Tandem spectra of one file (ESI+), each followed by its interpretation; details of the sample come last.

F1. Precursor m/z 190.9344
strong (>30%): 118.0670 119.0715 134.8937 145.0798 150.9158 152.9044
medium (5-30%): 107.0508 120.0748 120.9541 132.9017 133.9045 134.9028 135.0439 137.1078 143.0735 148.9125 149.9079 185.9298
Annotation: Likely inorganic or metal-containing ion. This scan alone may not settle the call. Retention 321 s. Energy setting: 15.

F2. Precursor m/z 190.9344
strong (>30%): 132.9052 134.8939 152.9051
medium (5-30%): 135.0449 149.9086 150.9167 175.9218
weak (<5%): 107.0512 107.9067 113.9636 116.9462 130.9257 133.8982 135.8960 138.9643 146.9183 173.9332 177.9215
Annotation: Likely inorganic or metal-containing ion. Retention 24 s. Energy setting: 15.

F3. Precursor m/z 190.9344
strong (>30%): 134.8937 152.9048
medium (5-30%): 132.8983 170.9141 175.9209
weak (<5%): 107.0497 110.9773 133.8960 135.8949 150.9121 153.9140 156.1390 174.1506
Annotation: Likely inorganic or metal-containing ion. Retention 98 s. Energy setting: 15.

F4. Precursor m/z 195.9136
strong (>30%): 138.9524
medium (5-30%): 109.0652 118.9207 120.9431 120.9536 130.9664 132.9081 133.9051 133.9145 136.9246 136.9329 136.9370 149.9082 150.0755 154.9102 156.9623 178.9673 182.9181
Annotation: Neutral losses: CH2O2 to 149.9082. Retention 202 s. Energy setting: 15.

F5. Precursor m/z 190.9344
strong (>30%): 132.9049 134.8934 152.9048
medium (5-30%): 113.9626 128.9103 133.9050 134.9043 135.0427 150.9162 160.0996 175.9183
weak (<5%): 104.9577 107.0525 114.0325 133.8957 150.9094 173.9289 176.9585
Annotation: Likely inorganic or metal-containing ion. Retention 189 s. Energy setting: 15.

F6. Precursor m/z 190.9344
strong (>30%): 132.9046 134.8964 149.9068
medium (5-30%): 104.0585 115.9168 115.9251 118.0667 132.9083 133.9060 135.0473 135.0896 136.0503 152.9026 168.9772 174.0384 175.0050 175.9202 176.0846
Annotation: Likely inorganic or metal-containing ion. This scan alone may not settle the call. Retention 393 s. Energy setting: 15.

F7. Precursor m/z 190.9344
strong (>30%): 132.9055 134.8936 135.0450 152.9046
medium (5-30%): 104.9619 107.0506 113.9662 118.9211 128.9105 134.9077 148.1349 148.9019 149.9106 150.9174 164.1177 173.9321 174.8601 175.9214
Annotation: Likely inorganic or metal-containing ion. Retention 271 s. Energy setting: 15.

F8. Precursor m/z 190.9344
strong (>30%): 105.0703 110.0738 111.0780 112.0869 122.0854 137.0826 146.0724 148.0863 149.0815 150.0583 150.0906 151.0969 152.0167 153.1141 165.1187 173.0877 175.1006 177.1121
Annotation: Not annotated. Retention 807 s. Energy setting: 15.

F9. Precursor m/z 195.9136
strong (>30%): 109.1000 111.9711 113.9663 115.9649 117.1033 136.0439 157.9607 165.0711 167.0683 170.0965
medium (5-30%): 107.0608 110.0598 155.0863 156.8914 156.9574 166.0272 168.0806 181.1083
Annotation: No confident match or formula. Retention 678 s. Energy setting: 15.

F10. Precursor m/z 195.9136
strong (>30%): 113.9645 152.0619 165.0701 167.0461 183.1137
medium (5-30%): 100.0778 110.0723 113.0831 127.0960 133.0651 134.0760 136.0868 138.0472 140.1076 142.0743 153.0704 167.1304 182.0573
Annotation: Not annotated. Retention 787 s. Energy setting: 15.

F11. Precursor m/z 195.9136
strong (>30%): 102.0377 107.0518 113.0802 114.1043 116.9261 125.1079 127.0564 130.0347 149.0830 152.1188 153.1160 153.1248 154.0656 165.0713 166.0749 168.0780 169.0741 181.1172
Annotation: No annotation. Retention 829 s. Energy setting: 15.

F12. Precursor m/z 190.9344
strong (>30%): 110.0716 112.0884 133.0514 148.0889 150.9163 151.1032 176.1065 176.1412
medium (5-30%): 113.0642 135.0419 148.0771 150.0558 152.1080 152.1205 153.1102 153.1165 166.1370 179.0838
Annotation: No confident match or formula. Retention 765 s. Energy setting: 15.

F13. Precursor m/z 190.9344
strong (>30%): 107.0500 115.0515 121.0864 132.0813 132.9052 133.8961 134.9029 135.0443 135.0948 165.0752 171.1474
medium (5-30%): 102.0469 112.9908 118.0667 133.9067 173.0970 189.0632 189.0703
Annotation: Unknown. Retention 622 s. Energy setting: 15.

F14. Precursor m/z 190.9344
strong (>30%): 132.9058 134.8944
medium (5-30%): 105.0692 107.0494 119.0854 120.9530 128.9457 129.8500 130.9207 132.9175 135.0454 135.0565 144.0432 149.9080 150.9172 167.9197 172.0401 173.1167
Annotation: No confident match or formula. Retention 449 s. Energy setting: 15.

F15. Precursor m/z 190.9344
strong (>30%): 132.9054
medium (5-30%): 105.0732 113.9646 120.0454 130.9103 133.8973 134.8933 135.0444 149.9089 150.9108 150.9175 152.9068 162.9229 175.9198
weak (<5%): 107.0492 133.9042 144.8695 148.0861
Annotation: Likely inorganic or metal-containing ion. Retention 900 s. Energy setting: 15.

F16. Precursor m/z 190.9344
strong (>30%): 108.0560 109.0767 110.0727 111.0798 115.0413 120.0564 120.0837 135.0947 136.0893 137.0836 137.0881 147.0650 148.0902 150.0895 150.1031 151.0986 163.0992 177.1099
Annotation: Unknown. Retention 851 s. Energy setting: 15.

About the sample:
Instrument: Waters SYNAPT G2-S
